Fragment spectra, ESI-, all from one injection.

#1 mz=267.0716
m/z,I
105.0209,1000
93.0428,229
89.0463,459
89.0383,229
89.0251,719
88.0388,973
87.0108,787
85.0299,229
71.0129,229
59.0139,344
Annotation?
Fragments with one fitting formula: 85.0299 C4H5O2-, 71.0129 C3H3O2-, 59.0139 C2H3O2-. Candidate ion formulas, none certain: C10H11N4O5-, score 0.08. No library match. Eluted at 5.6 min.

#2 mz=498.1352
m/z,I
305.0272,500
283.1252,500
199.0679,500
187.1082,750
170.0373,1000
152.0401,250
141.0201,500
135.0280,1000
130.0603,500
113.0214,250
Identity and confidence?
Candidate ion formulas, none certain: C20H24N3O12-, score 0.08. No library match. Eluted at 5.7 min.

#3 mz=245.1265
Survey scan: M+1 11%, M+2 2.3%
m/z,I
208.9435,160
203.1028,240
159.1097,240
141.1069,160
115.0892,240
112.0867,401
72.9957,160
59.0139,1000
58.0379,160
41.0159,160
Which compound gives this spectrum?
Ion C9H17N4O4-, likely [M-H]- of C9H18N4O4; structure open. Likely class: Carboxylic acids and derivatives. Confidence 0.72. Eluted at 5.7 min.
Fragment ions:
- 59.0139: C2H3O2-
- 112.0867: C5H10N3-
- 203.1028: C8H15N2O4- (loss of CH2N2)

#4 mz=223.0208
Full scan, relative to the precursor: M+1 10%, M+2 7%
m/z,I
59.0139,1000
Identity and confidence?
Reads as salt cluster ion (C6H9O6Na2-). Confidence 0.97. Eluted at 5.7 min.

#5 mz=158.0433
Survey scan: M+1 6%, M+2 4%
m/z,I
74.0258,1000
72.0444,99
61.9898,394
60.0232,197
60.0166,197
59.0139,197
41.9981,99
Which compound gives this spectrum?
Fragments with one fitting formula: 74.0258 C2H4NO2-, 72.0444 C3H6NO-, 59.0139 C2H3O2-. Commonly read as 74.0258 (glycinate), though other structures fit. Formula: undetermined. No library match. Eluted at 5.7 min.

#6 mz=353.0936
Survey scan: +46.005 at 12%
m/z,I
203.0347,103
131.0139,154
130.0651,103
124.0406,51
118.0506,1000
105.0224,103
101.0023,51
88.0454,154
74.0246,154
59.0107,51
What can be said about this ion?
Fragments with one fitting formula: 118.0506 C4H8NO3-, 74.0246 C2H4NO2-. Commonly read as 74.0246 (glycinate), though other structures fit. Formula: undetermined. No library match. Eluted at 5.7 min.

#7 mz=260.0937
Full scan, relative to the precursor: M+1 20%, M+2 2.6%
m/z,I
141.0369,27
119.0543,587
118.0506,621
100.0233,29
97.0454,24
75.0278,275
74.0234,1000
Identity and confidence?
Fragments with one fitting formula: 118.0506 C4H8NO3-, 74.0234 C2H4NO2-. Commonly read as 74.0234 (glycinate), though other structures fit. Formula: undetermined. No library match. Eluted at 5.7 min.

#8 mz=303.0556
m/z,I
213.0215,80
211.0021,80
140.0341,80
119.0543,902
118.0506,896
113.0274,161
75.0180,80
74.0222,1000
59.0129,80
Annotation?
Candidate ion formulas, none certain: C13H11N4O3S-, score 0.52. If right, neutral C13H12N4O3S, [M-H]-. Under C13H11N4O3S-: assigned ions: 140.0341 C6H6NO3-, 59.0129 C2H3O2-. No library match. Eluted at 5.7 min.

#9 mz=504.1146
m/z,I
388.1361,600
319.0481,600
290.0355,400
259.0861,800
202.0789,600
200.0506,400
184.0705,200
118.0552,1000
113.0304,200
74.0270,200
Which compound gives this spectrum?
Candidate ion formulas, none certain: C15H28N3O12P2-, score 0.14. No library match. Eluted at 5.7 min.

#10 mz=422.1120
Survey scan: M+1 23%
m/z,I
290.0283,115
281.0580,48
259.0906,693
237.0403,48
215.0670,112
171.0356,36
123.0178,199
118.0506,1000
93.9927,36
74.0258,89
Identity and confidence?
Fragments with one fitting formula: 118.0506 C4H8NO3-, 74.0258 C2H4NO2-. Candidate ion formulas, none certain: C18H21N3O7P-, score 0.27. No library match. Eluted at 5.7 min.

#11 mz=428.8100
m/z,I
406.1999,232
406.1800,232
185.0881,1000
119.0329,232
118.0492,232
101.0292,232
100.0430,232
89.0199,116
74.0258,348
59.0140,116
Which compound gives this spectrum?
Fragments with one fitting formula: 74.0258 C2H4NO2-, 59.0140 C2H3O2-. Commonly read as 74.0258 (glycinate), though other structures fit. Formula: undetermined. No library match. The spectrum may be mixed. Eluted at 5.7 min.

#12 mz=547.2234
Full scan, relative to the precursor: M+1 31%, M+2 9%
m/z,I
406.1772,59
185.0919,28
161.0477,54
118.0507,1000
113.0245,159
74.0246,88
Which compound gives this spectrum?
Fragments with one fitting formula: 118.0507 C4H8NO3-, 113.0245 C5H5O3-, 74.0246 C2H4NO2-. Commonly read as 113.0245 (hexuronic acid or hexose fragment), though other structures fit. Formula: undetermined. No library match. Eluted at 5.7 min.

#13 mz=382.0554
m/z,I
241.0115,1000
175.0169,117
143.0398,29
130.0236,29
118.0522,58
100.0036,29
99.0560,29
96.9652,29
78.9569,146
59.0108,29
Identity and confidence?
Candidate ion formulas, none certain: C15H16N3O5S2-, score 0.28. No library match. Eluted at 5.8 min.

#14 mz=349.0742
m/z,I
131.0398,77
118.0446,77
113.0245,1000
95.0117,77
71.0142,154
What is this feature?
Fragments with one fitting formula: 113.0245 C5H5O3-, 71.0142 C3H3O2-. Commonly read as 113.0245 (hexuronic acid or hexose fragment), though other structures fit. Formula: undetermined. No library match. Eluted at 5.8 min.

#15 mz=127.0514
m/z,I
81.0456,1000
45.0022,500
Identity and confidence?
Best ion formula, uncertain: C5H7N2O2-. A better scan would help confirm this. Confidence 0.76. Eluted at 5.8 min.
Fragment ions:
- 81.0456: C4H5N2- (loss of CH2O2)

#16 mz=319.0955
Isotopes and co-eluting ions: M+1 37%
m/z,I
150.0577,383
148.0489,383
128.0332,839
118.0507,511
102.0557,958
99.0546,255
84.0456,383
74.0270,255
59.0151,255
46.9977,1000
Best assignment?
Fragments with one fitting formula: 118.0507 C4H8NO3-, 102.0557 C4H8NO2-, 84.0456 C4H6NO-, 59.0151 C2H3O2-. Formula: undetermined. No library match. Eluted at 5.8 min.

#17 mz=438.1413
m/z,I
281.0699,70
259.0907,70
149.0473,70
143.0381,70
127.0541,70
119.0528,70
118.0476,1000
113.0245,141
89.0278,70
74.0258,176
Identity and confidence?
Fragments with one fitting formula: 113.0245 C5H5O3-, 74.0258 C2H4NO2-. Commonly read as 74.0258 (glycinate), though other structures fit. Formula: undetermined. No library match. Eluted at 5.8 min.

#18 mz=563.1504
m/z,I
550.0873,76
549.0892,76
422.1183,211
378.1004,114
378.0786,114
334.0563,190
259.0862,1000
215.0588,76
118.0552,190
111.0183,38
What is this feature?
Candidate ion formulas, none certain: C18H32N2O16P-, score 0.13. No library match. Eluted at 5.8 min.

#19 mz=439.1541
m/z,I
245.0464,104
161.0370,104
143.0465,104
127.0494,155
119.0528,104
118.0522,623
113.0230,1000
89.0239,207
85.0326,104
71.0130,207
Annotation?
Fragments with one fitting formula: 89.0239 C3H5O3-, 71.0130 C3H3O2-. Commonly read as 89.0239 (lactate), though other structures fit. Formula: undetermined. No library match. Eluted at 5.8 min.

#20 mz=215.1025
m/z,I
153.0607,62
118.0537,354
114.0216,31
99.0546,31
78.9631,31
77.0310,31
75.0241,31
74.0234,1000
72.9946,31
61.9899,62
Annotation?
Fragments with one fitting formula: 74.0234 C2H4NO2-. Commonly read as 74.0234 (glycinate), though other structures fit. Candidate ion formulas, none certain: C9H15N2O4-, score 0.14. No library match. The spectrum may be mixed. Eluted at 5.8 min.

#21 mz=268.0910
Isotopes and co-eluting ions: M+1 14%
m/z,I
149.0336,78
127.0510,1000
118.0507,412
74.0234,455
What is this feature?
Fragments with one fitting formula: 118.0507 C4H8NO3-, 74.0234 C2H4NO2-. Commonly read as 74.0234 (glycinate), though other structures fit. Formula: undetermined. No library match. Eluted at 5.8 min.

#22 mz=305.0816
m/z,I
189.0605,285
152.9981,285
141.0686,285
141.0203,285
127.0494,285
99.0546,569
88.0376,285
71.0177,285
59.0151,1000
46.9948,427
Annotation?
Fragments with one fitting formula: 59.0151 C2H3O2-. Formula: undetermined. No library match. Eluted at 5.8 min.

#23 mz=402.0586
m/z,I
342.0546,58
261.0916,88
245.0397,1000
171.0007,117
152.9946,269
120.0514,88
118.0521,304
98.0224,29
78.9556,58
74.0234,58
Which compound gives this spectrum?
Candidate ion formulas, none certain: C18H16N3O4S2-, score 0.59. If right, neutral C18H17N3O4S2, [M-H]-. Under C18H16N3O4S2-: assigned ions: 342.0546 C16H12N3O4S-, 245.0397 C12H9N2O2S-, 118.0521 C4H8NO3-, 74.0234 C2H4NO2-. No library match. Eluted at 5.8 min.

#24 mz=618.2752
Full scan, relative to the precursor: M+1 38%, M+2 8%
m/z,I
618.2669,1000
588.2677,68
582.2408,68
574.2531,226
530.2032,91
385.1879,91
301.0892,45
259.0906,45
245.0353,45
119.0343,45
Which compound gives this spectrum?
Formula: undetermined. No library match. Eluted at 5.8 min.

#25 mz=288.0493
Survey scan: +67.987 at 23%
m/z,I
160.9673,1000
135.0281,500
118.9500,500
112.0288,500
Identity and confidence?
Best ion formula, uncertain: C8H11N5O5P-. Another ion of the same compound would help confirm this. Eluted at 5.8 min.

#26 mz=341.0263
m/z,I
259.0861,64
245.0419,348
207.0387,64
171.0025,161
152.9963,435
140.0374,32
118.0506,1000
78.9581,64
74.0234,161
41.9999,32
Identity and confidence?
Fragments with one fitting formula: 118.0506 C4H8NO3-, 74.0234 C2H4NO2-. Commonly read as 74.0234 (glycinate), though other structures fit. Candidate ion formulas, none certain: C13H13N2O5S2-, score 0.18. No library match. The spectrum may be mixed. Eluted at 5.8 min.

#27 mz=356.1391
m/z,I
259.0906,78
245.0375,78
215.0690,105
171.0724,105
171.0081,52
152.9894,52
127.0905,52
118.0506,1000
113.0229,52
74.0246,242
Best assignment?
Fragments with one fitting formula: 118.0506 C4H8NO3-, 74.0246 C2H4NO2-. Commonly read as 74.0246 (glycinate), though other structures fit. Formula: undetermined. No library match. Eluted at 5.8 min.

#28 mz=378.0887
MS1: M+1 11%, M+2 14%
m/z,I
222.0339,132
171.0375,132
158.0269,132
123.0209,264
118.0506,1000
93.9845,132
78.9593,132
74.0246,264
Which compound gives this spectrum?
Fragments with one fitting formula: 118.0506 C4H8NO3-, 74.0246 C2H4NO2-. Commonly read as 74.0246 (glycinate), though other structures fit. Candidate ion formulas, none certain: C14H22NO7P2-, score 0.34. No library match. Eluted at 5.8 min.

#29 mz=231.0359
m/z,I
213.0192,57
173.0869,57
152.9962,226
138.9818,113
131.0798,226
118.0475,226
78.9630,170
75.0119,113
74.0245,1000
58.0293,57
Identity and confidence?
Fragments with one fitting formula: 74.0245 C2H4NO2-. Commonly read as 74.0245 (glycinate), though other structures fit. Formula: undetermined. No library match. Eluted at 5.8 min.

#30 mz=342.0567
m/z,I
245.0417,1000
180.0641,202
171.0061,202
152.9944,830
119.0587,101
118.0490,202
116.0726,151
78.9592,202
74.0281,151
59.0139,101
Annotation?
Fragments with one fitting formula: 116.0726 C5H10NO2-, 59.0139 C2H3O2-. Formula: undetermined. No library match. Eluted at 5.8 min.

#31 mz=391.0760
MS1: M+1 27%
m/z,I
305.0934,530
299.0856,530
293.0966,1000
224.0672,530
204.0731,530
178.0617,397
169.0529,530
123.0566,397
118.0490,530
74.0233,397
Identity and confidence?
Precursor loses H3PO4 to 293.0966. Fragments with one fitting formula: 74.0233 C2H4NO2-. Commonly read as 74.0233 (glycinate), though other structures fit. Formula: undetermined. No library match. Eluted at 5.8 min.

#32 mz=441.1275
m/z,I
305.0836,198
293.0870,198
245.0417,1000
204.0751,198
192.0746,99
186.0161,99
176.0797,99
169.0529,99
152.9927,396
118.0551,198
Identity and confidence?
Candidate ion formulas, none certain: C17H21N4O10-, score 0.32. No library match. Eluted at 5.8 min.

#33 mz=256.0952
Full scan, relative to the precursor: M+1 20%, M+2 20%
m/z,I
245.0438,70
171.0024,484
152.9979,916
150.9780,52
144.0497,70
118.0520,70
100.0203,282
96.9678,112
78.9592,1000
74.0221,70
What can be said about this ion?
Ion C8H19NO6P-, likely [M-H]- of C8H20NO6P; structure open. Eluted at 5.9 min.

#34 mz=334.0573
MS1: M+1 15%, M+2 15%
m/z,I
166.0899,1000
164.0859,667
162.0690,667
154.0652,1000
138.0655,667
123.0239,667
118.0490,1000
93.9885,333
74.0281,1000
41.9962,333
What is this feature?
Ion C9H13N5O7P-, likely [M-H]- of C9H14N5O7P; structure open. A better scan would help confirm this. Confidence 0.71. Eluted at 5.9 min.
Chance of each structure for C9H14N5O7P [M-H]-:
- Nc1nc2c(ncn2COC(CO)COP(=O)(O)O)c(=O)[nH]1, p=0.06
- Nc1nc2c(ncn2COCC(O)COP(=O)(O)O)c(=O)[nH]1 (in silico), p=0.05
- dihydroneopterin phosphate, Nc1nc(=O)c2c([nH]1)NCC(C(O)C(O)COP(=O)(O)O)=N2, p=0.04
- other, p=0.85

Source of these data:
Source: Homo sapiens
Mass spectrometer: ABI Sciex 6600 TripleTOF
Study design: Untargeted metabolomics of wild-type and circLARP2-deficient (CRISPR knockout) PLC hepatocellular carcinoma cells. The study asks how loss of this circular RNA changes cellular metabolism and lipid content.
Genotype: circLARP2 knockout
Material: Cultured cells
Strain: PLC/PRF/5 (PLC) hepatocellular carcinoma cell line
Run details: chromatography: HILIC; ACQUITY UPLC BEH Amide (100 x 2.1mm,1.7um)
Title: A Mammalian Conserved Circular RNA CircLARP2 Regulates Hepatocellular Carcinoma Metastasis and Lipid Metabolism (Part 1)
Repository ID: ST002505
